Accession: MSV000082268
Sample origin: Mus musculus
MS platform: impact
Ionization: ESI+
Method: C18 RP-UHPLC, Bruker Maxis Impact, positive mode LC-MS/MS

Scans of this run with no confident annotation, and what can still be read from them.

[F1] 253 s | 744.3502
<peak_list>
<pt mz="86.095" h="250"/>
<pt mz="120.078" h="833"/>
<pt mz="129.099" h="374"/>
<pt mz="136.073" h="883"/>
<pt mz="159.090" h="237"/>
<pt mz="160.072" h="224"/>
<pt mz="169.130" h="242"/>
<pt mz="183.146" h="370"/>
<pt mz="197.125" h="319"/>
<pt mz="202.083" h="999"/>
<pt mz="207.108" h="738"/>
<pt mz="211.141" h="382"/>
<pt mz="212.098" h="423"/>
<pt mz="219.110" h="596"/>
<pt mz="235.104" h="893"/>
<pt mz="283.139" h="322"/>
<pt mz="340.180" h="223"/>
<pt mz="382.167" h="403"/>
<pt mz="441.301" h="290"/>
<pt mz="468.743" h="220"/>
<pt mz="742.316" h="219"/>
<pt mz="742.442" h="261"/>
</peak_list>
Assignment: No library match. No formula scored well. Fragments with one fitting formula: 86.095 C5H12N+.

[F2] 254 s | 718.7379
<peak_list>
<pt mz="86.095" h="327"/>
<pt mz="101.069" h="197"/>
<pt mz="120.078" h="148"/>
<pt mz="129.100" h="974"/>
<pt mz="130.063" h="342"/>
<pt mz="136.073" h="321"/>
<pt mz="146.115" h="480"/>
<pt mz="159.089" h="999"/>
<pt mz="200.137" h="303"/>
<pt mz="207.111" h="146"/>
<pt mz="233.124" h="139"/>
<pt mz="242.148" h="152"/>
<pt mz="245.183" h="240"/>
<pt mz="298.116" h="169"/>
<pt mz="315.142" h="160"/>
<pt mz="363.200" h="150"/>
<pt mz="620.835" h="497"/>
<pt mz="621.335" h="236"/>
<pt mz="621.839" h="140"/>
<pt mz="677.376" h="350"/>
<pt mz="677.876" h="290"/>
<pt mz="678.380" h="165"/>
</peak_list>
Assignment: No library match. No formula scored well. Fragments with one fitting formula: 101.069 C4H9N2O+, 86.095 C5H12N+.

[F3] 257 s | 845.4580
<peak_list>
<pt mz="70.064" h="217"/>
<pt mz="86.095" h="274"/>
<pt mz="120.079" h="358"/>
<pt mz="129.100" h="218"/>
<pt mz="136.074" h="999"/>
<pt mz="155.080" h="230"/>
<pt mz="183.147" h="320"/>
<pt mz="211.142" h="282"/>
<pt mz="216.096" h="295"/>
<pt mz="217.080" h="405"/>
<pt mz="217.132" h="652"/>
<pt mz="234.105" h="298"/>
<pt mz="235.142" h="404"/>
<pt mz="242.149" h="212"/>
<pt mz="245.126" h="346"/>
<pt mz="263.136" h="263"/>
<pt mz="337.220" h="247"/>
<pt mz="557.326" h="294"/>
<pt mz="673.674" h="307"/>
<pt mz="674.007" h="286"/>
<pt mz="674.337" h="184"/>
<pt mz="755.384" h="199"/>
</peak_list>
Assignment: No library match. No formula scored well. Fragments with one fitting formula: 86.095 C5H12N+, 70.064 C4H8N+.

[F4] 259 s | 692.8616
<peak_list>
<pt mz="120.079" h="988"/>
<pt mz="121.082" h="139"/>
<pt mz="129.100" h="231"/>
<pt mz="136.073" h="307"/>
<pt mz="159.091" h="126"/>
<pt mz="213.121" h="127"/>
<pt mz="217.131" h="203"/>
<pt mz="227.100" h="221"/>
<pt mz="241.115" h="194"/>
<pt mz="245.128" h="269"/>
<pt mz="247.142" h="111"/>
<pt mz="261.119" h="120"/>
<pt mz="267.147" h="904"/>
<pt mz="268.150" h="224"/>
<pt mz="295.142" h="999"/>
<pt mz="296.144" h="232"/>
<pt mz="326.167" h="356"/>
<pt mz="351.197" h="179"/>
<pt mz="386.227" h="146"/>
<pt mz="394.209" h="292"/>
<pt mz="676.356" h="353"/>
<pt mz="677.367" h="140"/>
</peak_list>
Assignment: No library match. No formula scored well.

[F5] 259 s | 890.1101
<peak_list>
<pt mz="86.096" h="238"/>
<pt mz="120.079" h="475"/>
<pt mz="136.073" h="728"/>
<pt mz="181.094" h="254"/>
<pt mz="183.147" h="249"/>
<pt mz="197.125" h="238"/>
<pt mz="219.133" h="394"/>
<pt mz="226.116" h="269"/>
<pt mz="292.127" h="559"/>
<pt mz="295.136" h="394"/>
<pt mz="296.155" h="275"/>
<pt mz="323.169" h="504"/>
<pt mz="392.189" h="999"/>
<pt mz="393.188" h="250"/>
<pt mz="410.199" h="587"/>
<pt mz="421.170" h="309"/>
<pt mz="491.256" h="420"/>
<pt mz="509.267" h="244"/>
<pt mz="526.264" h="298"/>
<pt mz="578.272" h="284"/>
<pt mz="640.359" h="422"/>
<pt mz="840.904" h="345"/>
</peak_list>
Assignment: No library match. No formula scored well. Fragments with one fitting formula: 86.096 C5H12N+.

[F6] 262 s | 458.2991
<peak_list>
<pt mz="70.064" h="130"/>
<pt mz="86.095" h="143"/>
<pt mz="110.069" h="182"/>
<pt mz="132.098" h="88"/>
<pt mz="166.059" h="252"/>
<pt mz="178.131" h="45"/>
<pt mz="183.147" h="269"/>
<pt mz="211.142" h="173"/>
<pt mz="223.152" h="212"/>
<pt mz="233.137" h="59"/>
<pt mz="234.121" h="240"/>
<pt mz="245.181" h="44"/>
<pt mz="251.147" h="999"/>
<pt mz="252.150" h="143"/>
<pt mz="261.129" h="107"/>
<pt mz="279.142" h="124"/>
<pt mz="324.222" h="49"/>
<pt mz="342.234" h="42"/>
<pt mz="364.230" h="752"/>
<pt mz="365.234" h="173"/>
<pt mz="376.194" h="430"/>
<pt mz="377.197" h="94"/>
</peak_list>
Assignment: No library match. No formula scored well. Fragments with one fitting formula: 86.095 C5H12N+, 70.064 C4H8N+.

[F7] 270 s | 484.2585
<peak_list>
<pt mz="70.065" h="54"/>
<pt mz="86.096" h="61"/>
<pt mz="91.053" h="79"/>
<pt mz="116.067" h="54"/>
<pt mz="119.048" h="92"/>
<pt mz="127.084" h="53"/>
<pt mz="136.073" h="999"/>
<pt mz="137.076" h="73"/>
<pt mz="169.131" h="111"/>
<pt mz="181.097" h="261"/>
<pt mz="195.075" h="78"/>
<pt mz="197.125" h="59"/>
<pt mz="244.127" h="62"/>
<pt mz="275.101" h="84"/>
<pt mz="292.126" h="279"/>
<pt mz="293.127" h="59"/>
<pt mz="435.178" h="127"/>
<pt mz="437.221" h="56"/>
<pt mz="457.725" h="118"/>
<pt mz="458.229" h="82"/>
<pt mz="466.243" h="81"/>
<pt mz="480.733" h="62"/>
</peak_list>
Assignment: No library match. No formula scored well. Fragments with one fitting formula: 91.053 C7H7+, 86.096 C5H12N+, 70.065 C4H8N+.

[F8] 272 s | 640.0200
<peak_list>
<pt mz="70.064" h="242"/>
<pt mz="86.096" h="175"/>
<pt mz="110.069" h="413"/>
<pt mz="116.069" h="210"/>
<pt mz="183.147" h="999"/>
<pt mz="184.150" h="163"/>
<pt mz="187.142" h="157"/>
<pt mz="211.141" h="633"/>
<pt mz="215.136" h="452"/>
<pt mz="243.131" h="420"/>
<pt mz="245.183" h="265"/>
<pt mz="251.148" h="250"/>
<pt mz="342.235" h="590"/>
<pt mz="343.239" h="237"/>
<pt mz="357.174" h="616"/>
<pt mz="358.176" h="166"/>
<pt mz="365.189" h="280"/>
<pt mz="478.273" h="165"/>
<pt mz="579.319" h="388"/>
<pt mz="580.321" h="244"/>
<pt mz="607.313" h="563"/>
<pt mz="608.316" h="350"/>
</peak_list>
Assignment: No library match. No formula scored well. Fragments with one fitting formula: 116.069 C5H10NO2+, 86.096 C5H12N+, 70.064 C4H8N+.

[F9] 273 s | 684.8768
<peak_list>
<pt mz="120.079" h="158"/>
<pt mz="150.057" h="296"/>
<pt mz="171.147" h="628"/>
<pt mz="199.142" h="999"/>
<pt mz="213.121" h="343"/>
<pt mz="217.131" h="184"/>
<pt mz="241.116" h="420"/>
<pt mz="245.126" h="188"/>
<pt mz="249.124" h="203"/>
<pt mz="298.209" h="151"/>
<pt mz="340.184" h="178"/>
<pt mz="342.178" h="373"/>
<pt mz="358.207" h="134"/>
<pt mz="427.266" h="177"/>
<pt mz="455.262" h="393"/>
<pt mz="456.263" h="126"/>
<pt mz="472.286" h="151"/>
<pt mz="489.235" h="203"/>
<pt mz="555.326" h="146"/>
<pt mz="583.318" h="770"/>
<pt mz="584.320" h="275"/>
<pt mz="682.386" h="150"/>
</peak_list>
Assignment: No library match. No formula scored well.

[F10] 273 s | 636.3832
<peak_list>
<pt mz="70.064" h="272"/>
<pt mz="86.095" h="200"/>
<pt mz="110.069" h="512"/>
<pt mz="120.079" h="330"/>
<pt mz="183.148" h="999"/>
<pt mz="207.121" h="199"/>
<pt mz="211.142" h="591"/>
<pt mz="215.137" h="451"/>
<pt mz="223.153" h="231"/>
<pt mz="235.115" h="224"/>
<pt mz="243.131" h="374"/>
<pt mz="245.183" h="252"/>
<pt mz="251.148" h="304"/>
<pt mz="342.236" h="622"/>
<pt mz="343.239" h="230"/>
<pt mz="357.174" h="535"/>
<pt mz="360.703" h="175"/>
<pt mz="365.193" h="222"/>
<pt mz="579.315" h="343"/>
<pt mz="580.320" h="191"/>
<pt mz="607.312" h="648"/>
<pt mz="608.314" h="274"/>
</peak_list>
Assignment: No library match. No formula scored well. Losses from the precursor: C4H8 to 580.320. Fragments with one fitting formula: 86.095 C5H12N+, 70.064 C4H8N+.

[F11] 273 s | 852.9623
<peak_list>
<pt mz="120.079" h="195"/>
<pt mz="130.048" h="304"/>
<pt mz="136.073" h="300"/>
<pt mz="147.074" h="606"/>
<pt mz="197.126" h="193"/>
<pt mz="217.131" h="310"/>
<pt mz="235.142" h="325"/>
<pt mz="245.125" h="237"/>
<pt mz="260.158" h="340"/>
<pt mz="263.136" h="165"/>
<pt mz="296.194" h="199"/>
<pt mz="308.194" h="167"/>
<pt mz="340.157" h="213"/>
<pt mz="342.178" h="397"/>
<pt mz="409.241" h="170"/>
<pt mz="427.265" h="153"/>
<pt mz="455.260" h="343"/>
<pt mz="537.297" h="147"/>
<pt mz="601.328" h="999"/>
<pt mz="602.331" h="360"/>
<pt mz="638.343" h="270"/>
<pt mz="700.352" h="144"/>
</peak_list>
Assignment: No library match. No formula scored well. Fragments with one fitting formula: 147.074 C5H11N2O3+.

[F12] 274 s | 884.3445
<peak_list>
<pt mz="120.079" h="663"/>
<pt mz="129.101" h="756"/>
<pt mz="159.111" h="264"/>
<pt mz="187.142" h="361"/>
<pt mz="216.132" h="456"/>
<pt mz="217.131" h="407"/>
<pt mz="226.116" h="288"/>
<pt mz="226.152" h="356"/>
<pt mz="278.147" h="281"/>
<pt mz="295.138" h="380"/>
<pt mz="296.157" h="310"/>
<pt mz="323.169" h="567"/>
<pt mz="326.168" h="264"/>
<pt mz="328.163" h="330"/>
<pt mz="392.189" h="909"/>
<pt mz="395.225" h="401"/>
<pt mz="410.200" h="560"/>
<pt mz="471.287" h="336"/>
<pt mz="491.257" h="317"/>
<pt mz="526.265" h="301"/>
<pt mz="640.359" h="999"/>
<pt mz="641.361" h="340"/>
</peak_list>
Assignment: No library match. No formula scored well.

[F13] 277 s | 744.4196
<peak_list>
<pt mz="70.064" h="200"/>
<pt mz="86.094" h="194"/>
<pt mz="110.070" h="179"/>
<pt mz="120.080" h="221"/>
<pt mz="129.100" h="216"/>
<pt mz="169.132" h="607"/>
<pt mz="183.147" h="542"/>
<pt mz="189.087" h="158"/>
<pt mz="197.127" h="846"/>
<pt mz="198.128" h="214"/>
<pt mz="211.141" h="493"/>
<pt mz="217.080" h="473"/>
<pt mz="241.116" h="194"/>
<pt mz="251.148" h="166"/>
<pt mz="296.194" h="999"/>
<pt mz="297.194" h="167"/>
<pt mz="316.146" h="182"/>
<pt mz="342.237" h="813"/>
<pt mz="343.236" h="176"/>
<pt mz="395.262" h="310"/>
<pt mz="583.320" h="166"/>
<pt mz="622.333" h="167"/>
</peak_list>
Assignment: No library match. No formula scored well. Fragments with one fitting formula: 86.094 C5H12N+, 70.064 C4H8N+.

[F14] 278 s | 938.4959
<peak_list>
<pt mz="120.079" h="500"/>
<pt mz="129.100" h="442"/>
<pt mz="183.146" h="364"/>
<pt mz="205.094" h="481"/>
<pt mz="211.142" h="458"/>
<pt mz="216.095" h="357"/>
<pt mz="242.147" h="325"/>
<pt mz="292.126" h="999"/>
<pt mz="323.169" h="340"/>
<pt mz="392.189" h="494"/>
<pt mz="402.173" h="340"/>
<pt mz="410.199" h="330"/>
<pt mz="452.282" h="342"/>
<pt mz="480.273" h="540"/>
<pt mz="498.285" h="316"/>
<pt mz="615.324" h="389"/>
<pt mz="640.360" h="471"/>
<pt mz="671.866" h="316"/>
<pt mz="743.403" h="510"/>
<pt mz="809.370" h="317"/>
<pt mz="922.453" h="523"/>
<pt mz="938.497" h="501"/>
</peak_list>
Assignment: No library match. No formula scored well.

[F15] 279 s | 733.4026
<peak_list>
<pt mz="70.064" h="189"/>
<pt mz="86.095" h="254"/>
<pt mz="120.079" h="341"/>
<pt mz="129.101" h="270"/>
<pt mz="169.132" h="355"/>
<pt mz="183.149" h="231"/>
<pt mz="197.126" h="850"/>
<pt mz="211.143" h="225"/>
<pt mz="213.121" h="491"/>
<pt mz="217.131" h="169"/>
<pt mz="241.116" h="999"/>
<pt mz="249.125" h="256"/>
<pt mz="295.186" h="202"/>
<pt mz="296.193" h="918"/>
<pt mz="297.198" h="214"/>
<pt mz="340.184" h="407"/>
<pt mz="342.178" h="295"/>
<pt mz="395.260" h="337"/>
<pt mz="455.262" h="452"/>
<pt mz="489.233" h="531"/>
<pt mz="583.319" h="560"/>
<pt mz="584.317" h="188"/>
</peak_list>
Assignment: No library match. No formula scored well. Fragments with one fitting formula: 86.095 C5H12N+, 70.064 C4H8N+.
